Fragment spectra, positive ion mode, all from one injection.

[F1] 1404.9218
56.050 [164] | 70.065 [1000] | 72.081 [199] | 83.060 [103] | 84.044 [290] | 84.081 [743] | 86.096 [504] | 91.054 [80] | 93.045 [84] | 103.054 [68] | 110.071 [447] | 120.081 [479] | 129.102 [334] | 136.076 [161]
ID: Low-mass fragments fit 136.076 C8H10NO+, 129.102 C6H13N2O+, 120.081 C8H10N+, 110.071 C5H8N3+, 103.054 C8H7+, 93.045 C5H5N2+, 91.054 C7H7+, 86.096 C5H12N+, 84.081 C5H10N+, 84.044 C4H6NO+, 83.060 C4H7N2+, 72.081 C4H10N+, 70.065 C4H8N+, 56.050 C3H6N+. Often a marker: 136.076 (tyrosine immonium), 120.081 (phenylalanine immonium), 110.071 (histidine immonium); isomers are possible. Elutes at 363 s.

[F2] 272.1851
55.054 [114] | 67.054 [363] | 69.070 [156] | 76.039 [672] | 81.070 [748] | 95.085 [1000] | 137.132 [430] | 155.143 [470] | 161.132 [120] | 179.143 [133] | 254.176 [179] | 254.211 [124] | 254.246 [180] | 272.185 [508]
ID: Tentatively the lipid FA 12:1;O amide of glycine (C14H25NO4, [M+H]+). (p = 0.65). Elutes at 363 s.
Assigned peaks: 272.185 C14H26NO4+ (precursor); 254.176 C14H24NO3+; 179.143 C12H19O+; 161.132 C12H17+; 155.143 C10H19O+; 137.132 C10H17+; 95.085 C7H11+; 81.070 C6H9+; 76.039 C2H6NO2+; 69.070 C5H9+; 67.054 C5H7+; 55.054 C4H7+

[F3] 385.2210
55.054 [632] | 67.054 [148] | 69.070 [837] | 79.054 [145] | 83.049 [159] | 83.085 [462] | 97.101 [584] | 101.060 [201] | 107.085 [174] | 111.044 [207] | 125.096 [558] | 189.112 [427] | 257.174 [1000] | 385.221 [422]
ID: Tentative composition C20H33O7+. Another ion of the same compound would help confirm this. (p = 0.89). Elutes at 364 s.
Assigned peaks: 385.221 C20H33O7+ (precursor); 257.174 C14H25O4+; 189.112 C9H17O4+; 125.096 C8H13O+; 111.044 C6H7O2+; 107.085 C8H11+; 101.060 C5H9O2+; 97.101 C7H13+; 83.085 C6H11+; 83.049 C5H7O+; 79.054 C6H7+; 69.070 C5H9+; 67.054 C5H7+; 55.054 C4H7+

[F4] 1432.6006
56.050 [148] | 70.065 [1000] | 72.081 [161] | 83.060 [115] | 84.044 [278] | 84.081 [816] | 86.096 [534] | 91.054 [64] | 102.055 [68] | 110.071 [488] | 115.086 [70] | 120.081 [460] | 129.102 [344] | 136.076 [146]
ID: Low-mass fragments fit 136.076 C8H10NO+, 129.102 C6H13N2O+, 120.081 C8H10N+, 115.086 C5H11N2O+, 110.071 C5H8N3+, 102.055 C4H8NO2+, 91.054 C7H7+, 86.096 C5H12N+, 84.081 C5H10N+, 84.044 C4H6NO+, 83.060 C4H7N2+, 72.081 C4H10N+, 70.065 C4H8N+, 56.050 C3H6N+. Often a marker: 120.081 (phenylalanine immonium), 110.071 (histidine immonium), 86.096 (leucine or isoleucine immonium); isomers are possible. Elutes at 365 s.

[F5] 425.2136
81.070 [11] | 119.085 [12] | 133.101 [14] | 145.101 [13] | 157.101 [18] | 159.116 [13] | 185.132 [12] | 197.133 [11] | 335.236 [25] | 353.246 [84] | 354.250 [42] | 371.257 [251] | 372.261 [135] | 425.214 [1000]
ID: Composition C20H34NaO8+; not identified further. Another ion of the same compound would help confirm this. Elutes at 366 s.

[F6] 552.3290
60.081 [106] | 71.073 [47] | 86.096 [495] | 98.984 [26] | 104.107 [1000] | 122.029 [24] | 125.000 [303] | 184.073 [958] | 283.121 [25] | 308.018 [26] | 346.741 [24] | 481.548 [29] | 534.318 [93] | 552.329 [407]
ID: Tentatively the lipid LPC 18:2;O2 (C26H50NO9P, [M+H]+). (p = 0.91). Elutes at 366 s.
Assigned peaks: 552.329 C26H51NO9P+ (precursor); 534.318 C26H49NO8P+; 184.073 C5H15NO4P+; 125.000 C2H6O4P+; 104.107 C5H14NO+; 86.096 C5H12N+; 60.081 C3H10N+

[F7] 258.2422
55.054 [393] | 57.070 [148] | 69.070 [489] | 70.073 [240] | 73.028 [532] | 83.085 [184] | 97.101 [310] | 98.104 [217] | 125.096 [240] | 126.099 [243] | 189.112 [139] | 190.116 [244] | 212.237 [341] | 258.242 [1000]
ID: Ion C15H32NO2+, likely [M+H]+ of C15H31NO2; structure open. (p = 0.76). Elutes at 366 s.
Chance of each structure for C15H31NO2 [M+H]+: 2-aminopentadecanoic acid, CCCCCCCCCCCCCC(N)C(=O)O, p=15%; something else, p=85%
Assigned peaks: 258.242 C15H32NO2+ (precursor); 212.237 C14H30N+; 125.096 C8H13O+; 97.101 C7H13+; 83.085 C6H11+; 73.028 C3H5O2+; 69.070 C5H9+; 57.070 C4H9+; 55.054 C4H7+

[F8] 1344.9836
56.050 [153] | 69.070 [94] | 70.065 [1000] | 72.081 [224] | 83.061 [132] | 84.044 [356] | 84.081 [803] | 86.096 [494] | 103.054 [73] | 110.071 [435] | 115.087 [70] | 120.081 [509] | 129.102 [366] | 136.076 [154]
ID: Low-mass fragments fit 136.076 C8H10NO+, 129.102 C6H13N2O+, 120.081 C8H10N+, 115.087 C5H11N2O+, 110.071 C5H8N3+, 103.054 C8H7+, 86.096 C5H12N+, 84.081 C5H10N+, 84.044 C4H6NO+, 83.061 C4H7N2+, 72.081 C4H10N+, 70.065 C4H8N+, 69.070 C5H9+, 56.050 C3H6N+. Often a marker: 136.076 (tyrosine immonium), 120.081 (phenylalanine immonium), 110.071 (histidine immonium); isomers are possible. Elutes at 366 s.

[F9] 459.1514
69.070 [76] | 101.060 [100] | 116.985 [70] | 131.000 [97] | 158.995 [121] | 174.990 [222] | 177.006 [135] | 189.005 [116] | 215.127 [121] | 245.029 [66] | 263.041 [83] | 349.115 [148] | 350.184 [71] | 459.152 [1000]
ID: Low-mass fragments fit 101.060 C5H9O2+, 69.070 C5H9+. Elutes at 366 s.

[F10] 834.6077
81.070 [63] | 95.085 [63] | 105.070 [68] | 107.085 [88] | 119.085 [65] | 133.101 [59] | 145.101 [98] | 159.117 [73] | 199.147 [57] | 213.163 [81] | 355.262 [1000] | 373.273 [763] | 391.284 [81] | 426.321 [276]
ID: Tentatively cholic acid, CC(CCC(=O)O)C1CCC2C3C(O)CC4CC(O)CCC4(C)C3CC(O)C12C (C24H40O5, [2M+NH4]+). Class: Steroids and steroid derivatives. Another ion of the same compound would help confirm this. (p = 0.53). Elutes at 368 s.
Assigned peaks: 426.321 C24H44NO5+; 391.284 C24H39O4+; 373.273 C24H37O3+; 355.262 C24H35O2+; 213.163 C16H21+; 199.147 C15H19+; 159.117 C12H15+; 145.101 C11H13+; 133.101 C10H13+; 119.085 C9H11+; 107.085 C8H11+; 105.070 C8H9+; 95.085 C7H11+; 81.070 C6H9+

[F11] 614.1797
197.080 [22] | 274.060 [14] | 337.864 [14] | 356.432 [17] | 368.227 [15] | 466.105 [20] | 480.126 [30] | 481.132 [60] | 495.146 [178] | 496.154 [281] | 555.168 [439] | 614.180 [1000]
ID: Formula candidates: C29H32N3O10S+ (85% of fragment height). Elutes at 369 s.

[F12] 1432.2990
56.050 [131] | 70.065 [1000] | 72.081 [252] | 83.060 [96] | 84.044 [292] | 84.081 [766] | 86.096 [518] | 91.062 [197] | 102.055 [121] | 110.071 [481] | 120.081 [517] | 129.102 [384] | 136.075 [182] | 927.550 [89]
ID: Low-mass fragments fit 136.075 C8H10NO+, 129.102 C6H13N2O+, 120.081 C8H10N+, 110.071 C5H8N3+, 102.055 C4H8NO2+, 86.096 C5H12N+, 84.081 C5H10N+, 84.044 C4H6NO+, 83.060 C4H7N2+, 72.081 C4H10N+, 70.065 C4H8N+, 56.050 C3H6N+. Often a marker: 136.075 (tyrosine immonium), 120.081 (phenylalanine immonium), 110.071 (histidine immonium); isomers are possible. Elutes at 369 s.

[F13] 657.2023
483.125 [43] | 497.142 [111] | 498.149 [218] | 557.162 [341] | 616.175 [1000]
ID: Formula candidates: C42H29N2O6+ (100% of fragment height). Elutes at 370 s.

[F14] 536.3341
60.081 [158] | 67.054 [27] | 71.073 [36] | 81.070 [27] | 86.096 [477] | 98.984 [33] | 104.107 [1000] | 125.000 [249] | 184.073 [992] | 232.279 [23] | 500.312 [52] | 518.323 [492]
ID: Tentatively the lipid LPC 18:2;O (C26H50NO8P, [M+H]+). (p = 0.94). Elutes at 370 s.
Assigned peaks: 518.323 C26H49NO7P+; 500.312 C26H47NO6P+; 184.073 C5H15NO4P+; 125.000 C2H6O4P+; 104.107 C5H14NO+; 86.096 C5H12N+; 60.081 C3H10N+

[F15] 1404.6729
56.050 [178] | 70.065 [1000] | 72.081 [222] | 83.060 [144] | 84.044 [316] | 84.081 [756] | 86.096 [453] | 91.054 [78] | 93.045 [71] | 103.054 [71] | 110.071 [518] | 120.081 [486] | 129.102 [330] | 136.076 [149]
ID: Low-mass fragments fit 136.076 C8H10NO+, 129.102 C6H13N2O+, 120.081 C8H10N+, 110.071 C5H8N3+, 103.054 C8H7+, 93.045 C5H5N2+, 91.054 C7H7+, 86.096 C5H12N+, 84.081 C5H10N+, 84.044 C4H6NO+, 83.060 C4H7N2+, 72.081 C4H10N+, 70.065 C4H8N+, 56.050 C3H6N+. Often a marker: 120.081 (phenylalanine immonium), 110.071 (histidine immonium), 86.096 (leucine or isoleucine immonium); isomers are possible. Elutes at 370 s.

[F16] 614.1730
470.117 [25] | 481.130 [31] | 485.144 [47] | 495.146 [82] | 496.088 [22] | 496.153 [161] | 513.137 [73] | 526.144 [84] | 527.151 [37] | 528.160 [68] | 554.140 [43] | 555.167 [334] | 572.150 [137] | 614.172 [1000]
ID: Formula candidates: C34H27F3N3O3S+ (97% of fragment height). Elutes at 372 s.

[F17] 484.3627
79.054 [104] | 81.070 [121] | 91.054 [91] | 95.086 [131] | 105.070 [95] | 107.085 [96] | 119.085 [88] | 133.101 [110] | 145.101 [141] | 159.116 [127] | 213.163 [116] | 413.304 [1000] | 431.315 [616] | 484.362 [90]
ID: Ion C27H50NO6+, likely [M+NH4]+ of C27H46O6; structure open. (p = 0.96). Elutes at 373 s.
Chance of each structure for C27H46O6 [M+NH4]+: CC(CCC(O)C(C)C(=O)O)C1CCC2C3C(O)CC4CC(O)CCC4(C)C3CC(O)C12C, p=16%; CC(CCCC(CO)C(=O)O)C1CCC2C3C(O)CC4CC(O)CCC4(C)C3CC(O)C12C, p=15%; CC(CC(O)CC(C)C1CCC2C3C(O)CC4CC(O)CCC4(C)C3CC(O)C12C)C(=O)O, p=9%; CC(CCCC(C)C1CCC2C3C(O)C(O)C4CC(O)CCC4(C)C3CC(O)C12C)C(=O)O, p=4%; CC(CCC(O)C(C)C1CCC2C3C(O)CC4CC(O)CCC4(C)C3CC(O)C12C)C(=O)O, p=3%; something else, p=53%
Assigned peaks: 484.362 C27H50NO6+ (precursor); 431.315 C27H43O4+; 413.304 C27H41O3+; 213.163 C16H21+; 159.116 C12H15+; 145.101 C11H13+; 133.101 C10H13+; 119.085 C9H11+; 107.085 C8H11+; 105.070 C8H9+; 95.086 C7H11+; 91.054 C7H7+; 81.070 C6H9+; 79.054 C6H7+

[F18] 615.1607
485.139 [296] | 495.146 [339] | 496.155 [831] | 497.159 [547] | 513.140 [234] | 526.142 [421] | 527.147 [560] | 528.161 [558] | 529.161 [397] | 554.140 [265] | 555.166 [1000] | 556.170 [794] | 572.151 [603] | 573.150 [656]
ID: Precursor loses C2H2O to 573.150, C3H2O3 to 529.161. Elutes at 373 s.

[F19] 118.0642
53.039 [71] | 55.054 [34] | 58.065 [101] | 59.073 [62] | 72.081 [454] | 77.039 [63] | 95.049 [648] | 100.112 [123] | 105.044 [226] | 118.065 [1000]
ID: Low-mass fragments fit 77.039 C6H5+, 55.054 C4H7+, 53.039 C4H5+. Elutes at 373 s.

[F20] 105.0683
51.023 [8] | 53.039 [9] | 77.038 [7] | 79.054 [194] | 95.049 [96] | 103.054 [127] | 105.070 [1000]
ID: Composition C8H9+; not identified further. Elutes at 374 s.

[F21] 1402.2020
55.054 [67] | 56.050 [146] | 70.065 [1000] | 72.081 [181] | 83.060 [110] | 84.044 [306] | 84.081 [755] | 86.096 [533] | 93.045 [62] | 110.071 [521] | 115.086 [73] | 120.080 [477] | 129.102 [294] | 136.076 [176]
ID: Low-mass fragments fit 136.076 C8H10NO+, 129.102 C6H13N2O+, 120.080 C8H10N+, 115.086 C5H11N2O+, 110.071 C5H8N3+, 93.045 C5H5N2+, 86.096 C5H12N+, 84.081 C5H10N+, 84.044 C4H6NO+, 83.060 C4H7N2+, 72.081 C4H10N+, 70.065 C4H8N+, 56.050 C3H6N+, 55.054 C4H7+. Often a marker: 136.076 (tyrosine immonium), 120.080 (phenylalanine immonium), 110.071 (histidine immonium); isomers are possible. Elutes at 375 s.

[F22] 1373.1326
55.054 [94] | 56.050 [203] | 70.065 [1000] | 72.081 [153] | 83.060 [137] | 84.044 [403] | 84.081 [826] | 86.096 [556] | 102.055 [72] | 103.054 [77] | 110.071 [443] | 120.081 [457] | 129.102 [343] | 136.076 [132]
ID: Low-mass fragments fit 136.076 C8H10NO+, 129.102 C6H13N2O+, 120.081 C8H10N+, 110.071 C5H8N3+, 103.054 C8H7+, 102.055 C4H8NO2+, 86.096 C5H12N+, 84.081 C5H10N+, 84.044 C4H6NO+, 83.060 C4H7N2+, 72.081 C4H10N+, 70.065 C4H8N+, 56.050 C3H6N+, 55.054 C4H7+. Often a marker: 120.081 (phenylalanine immonium), 110.071 (histidine immonium), 86.096 (leucine or isoleucine immonium); isomers are possible. Elutes at 375 s.

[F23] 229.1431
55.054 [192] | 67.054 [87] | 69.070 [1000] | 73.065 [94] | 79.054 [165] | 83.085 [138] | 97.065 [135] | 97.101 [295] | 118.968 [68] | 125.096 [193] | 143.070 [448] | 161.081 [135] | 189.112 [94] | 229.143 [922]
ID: Ion C12H21O4+, likely [M+H]+ of C12H20O4; structure open. (p = 0.85). Elutes at 376 s.
Chance of each structure for C12H20O4 [M+H]+: 1,7-dioxacyclotetradecane-8,14-dione, O=C1CCCCCC(=O)OCCCCCO1, p=22%; CC1(C)COC(=O)CCCCCC(=O)OC1 (in silico), p=5%; something else, p=73%
Assigned peaks: 229.143 C12H21O4+ (precursor); 189.112 C9H17O4+; 161.081 C7H13O4+; 143.070 C7H11O3+; 125.096 C8H13O+; 97.101 C7H13+; 97.065 C6H9O+; 83.085 C6H11+; 79.054 C6H7+; 73.065 C4H9O+; 69.070 C5H9+; 67.054 C5H7+; 55.054 C4H7+

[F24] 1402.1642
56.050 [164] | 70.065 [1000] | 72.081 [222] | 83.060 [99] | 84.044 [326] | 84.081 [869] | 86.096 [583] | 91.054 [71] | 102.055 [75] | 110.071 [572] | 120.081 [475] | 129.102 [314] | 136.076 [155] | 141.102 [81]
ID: Low-mass fragments fit 136.076 C8H10NO+, 129.102 C6H13N2O+, 120.081 C8H10N+, 110.071 C5H8N3+, 102.055 C4H8NO2+, 91.054 C7H7+, 86.096 C5H12N+, 84.081 C5H10N+, 84.044 C4H6NO+, 83.060 C4H7N2+, 72.081 C4H10N+, 70.065 C4H8N+, 56.050 C3H6N+. Often a marker: 136.076 (tyrosine immonium), 120.081 (phenylalanine immonium), 110.071 (histidine immonium); isomers are possible. Elutes at 378 s.

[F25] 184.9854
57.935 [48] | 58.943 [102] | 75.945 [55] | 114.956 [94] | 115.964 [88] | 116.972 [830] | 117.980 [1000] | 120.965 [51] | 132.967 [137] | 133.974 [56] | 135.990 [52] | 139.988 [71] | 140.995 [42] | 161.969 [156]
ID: Likely inorganic or metal-containing ion. (p = 0.80). Elutes at 378 s.

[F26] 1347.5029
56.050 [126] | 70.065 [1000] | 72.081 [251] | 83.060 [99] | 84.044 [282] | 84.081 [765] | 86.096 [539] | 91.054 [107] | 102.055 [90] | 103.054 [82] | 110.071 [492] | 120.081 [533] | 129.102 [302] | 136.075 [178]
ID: Low-mass fragments fit 136.075 C8H10NO+, 129.102 C6H13N2O+, 120.081 C8H10N+, 110.071 C5H8N3+, 103.054 C8H7+, 102.055 C4H8NO2+, 91.054 C7H7+, 86.096 C5H12N+, 84.081 C5H10N+, 84.044 C4H6NO+, 83.060 C4H7N2+, 72.081 C4H10N+, 70.065 C4H8N+, 56.050 C3H6N+. Often a marker: 136.075 (tyrosine immonium), 120.081 (phenylalanine immonium), 110.071 (histidine immonium); isomers are possible. Elutes at 379 s.

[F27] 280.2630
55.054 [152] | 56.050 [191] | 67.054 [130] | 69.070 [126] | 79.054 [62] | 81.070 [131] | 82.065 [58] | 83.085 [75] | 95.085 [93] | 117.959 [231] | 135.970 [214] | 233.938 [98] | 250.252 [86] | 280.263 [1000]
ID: Composition C18H34NO+; not identified further. (p = 0.96). Elutes at 381 s.
Assigned peaks: 280.263 C18H34NO+ (precursor); 250.252 C17H32N+; 95.085 C7H11+; 83.085 C6H11+; 82.065 C5H8N+; 81.070 C6H9+; 79.054 C6H7+; 69.070 C5H9+; 67.054 C5H7+; 56.050 C3H6N+; 55.054 C4H7+

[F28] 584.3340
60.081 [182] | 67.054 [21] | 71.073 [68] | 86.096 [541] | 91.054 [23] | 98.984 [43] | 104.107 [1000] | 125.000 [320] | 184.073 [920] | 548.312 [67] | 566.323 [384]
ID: Tentatively the lipid LPC 22:6;O (C30H50NO8P, [M+H]+). (p = 0.59). Elutes at 381 s.
Assigned peaks: 566.323 C30H49NO7P+; 548.312 C30H47NO6P+; 184.073 C5H15NO4P+; 125.000 C2H6O4P+; 104.107 C5H14NO+; 98.984 H4O4P+; 86.096 C5H12N+; 60.081 C3H10N+

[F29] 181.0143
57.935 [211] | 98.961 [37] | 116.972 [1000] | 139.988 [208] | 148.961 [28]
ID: Likely inorganic or metal-containing ion. (p = 0.80). Elutes at 383 s.

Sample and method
Organism or sample type: Mus musculus
Acquired on: Q Exactive
Preparation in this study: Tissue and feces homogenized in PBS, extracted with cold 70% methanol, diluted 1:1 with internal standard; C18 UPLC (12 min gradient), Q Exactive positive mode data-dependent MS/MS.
Extract: 70% methanol
Material: blood serum
Title: BAAT knockout mouse metabolome
Accession: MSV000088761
